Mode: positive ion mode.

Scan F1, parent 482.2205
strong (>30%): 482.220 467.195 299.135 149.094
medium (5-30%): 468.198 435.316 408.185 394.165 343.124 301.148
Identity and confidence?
No confident match or formula. RT = 341 s

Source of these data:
Organism or sample type: Homo sapiens
Acquired on: maXis
Preparation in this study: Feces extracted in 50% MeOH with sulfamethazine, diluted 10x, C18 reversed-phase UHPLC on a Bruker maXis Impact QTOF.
Treatment: no buffer
Extract: 50% methanol
Clinical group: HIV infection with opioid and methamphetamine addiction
Method: C18 RP-UHPLC, Bruker maXis Impact
Material: feces
Dataset: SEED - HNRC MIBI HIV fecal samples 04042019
